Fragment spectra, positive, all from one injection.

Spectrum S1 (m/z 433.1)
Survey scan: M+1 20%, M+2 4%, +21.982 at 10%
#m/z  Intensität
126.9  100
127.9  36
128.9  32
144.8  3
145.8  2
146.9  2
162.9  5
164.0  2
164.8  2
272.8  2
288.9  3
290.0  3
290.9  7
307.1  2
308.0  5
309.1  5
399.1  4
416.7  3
Ion formula probably C18H25O12+. The call may need more than this one scan. Elutes at 36.5 min. Collision energy 35.

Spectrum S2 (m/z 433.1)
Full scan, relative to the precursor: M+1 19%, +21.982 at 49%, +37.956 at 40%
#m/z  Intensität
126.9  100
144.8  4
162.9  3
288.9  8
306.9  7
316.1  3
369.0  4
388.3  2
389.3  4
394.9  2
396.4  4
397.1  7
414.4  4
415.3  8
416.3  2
Ion formula probably C18H25O12+. The call may need more than this one scan. Elutes at 36.9 min. Collision energy 35.

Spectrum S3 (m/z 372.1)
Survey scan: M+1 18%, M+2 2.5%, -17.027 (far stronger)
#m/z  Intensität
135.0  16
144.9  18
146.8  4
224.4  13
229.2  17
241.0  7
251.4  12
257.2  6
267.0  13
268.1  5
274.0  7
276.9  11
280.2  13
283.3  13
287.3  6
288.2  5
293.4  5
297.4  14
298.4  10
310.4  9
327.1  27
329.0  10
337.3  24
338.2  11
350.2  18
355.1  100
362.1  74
Ion formula probably C16H22NO9+. The call may need more than this one scan. Elutes at 37.5 min. Collision energy 35.

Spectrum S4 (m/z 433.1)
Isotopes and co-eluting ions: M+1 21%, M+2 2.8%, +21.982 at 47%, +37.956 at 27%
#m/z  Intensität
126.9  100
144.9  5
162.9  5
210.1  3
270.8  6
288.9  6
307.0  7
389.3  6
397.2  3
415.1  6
Ion formula probably C18H25O12+. The call may need more than this one scan. Elutes at 36.7 min. Collision energy 35.

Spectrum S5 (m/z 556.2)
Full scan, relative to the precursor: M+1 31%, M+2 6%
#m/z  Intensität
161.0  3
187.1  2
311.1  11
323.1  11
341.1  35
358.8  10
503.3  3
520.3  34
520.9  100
Ion formula probably C26H38NO12+. The call may need more than this one scan. Elutes at 38.0 min. Collision energy 35.

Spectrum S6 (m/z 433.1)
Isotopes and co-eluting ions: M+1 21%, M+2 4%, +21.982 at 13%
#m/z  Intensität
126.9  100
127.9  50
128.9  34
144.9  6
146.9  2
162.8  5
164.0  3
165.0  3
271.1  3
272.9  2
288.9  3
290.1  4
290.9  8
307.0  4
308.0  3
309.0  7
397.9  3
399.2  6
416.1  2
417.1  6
Ion formula probably C18H25O12+. The call may need more than this one scan. Elutes at 36.5 min. Collision energy 35.

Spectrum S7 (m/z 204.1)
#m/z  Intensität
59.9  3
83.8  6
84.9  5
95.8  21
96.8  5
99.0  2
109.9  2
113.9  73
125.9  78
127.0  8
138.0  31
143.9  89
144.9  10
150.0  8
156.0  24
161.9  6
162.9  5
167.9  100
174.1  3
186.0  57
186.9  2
Ion formula probably C8H14NO5+. The call may need more than this one scan. Elutes at 37.0 min. Collision energy 35.

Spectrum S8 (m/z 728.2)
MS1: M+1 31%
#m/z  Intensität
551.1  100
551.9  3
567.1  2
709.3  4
Reads as multiply charged ion. This ion alone may not settle the call. Elutes at 37.6 min. Collision energy 35.

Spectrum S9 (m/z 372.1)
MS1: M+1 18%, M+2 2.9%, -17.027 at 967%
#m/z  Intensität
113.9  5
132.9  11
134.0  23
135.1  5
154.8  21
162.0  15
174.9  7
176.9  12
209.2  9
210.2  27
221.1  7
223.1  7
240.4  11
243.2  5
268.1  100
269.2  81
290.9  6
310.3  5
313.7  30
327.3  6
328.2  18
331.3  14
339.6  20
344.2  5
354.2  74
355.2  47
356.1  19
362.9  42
Ion formula probably C16H22NO9+. The call may need more than this one scan. Elutes at 37.6 min. Collision energy 35.

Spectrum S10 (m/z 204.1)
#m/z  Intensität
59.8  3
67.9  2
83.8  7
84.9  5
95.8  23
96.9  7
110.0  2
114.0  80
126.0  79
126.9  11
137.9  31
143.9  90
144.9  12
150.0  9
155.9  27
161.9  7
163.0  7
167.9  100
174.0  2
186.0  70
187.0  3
Ion formula probably C8H14NO5+. The call may need more than this one scan. Elutes at 36.9 min. Collision energy 35.

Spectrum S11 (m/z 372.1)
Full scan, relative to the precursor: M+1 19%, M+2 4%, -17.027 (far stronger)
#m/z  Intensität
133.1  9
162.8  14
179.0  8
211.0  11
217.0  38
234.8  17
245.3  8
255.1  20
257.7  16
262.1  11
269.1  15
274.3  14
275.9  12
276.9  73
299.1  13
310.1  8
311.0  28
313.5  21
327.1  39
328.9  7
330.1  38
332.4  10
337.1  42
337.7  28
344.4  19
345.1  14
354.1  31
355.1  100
Ion formula probably C16H22NO9+. The call may need more than this one scan. Elutes at 37.4 min. Collision energy 35.

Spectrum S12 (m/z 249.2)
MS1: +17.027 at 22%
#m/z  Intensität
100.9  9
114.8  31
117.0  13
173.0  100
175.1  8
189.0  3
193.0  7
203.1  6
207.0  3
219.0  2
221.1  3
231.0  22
Ion formula probably C13H29O4+. The call may need more than this one scan. Elutes at 37.0 min. Collision energy 35.

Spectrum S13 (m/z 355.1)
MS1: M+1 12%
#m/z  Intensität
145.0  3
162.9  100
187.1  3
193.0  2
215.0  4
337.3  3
Ion formula probably C16H19O9+. The call may need more than this one scan. Elutes at 36.9 min. Collision energy 35.

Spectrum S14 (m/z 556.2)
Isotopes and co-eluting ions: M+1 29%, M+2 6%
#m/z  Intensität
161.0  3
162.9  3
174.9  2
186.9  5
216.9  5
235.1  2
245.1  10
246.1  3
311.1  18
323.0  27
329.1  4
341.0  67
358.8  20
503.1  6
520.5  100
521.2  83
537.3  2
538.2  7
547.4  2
Ion formula probably C26H38NO12+. The call may need more than this one scan. Elutes at 38.0 min. Collision energy 35.

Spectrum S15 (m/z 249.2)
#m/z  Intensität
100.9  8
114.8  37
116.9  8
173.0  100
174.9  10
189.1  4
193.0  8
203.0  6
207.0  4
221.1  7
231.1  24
Ion formula probably C13H29O4+. The call may need more than this one scan. Elutes at 37.0 min. Collision energy 35.

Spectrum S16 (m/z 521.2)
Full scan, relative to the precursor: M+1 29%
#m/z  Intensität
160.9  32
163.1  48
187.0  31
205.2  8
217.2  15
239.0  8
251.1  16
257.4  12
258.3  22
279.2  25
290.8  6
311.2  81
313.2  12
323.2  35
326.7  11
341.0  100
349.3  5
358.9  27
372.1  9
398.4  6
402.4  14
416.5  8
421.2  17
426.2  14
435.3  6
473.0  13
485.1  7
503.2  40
Ion formula probably C26H33O11+. The call may need more than this one scan. Elutes at 38.0 min. Collision energy 35.

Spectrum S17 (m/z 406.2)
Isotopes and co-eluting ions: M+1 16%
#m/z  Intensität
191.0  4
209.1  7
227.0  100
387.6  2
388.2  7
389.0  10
Ion formula probably C18H32NO9+. The call may need more than this one scan. Elutes at 37.9 min. Collision energy 35.

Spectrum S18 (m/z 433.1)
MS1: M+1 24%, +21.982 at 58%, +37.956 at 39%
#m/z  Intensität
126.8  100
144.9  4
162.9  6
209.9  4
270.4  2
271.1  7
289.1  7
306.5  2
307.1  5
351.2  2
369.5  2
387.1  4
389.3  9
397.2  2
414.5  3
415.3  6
Ion formula probably C18H25O12+. The call may need more than this one scan. Elutes at 36.8 min. Collision energy 35.

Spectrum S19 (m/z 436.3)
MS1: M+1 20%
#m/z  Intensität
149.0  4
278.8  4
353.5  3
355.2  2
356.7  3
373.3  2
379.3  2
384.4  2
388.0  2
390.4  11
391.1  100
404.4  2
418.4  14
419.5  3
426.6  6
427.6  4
Ion formula probably C26H46NO4+. The call may need more than this one scan. Elutes at 37.1 min. Collision energy 35.

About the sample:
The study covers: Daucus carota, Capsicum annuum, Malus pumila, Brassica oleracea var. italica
Acquired on: LTQ-FT (Thermo Fisher Scientific)
Run details: isolate: KDRI2022_SE62_KP003; organism: Daucus carota; tissue: root
Project: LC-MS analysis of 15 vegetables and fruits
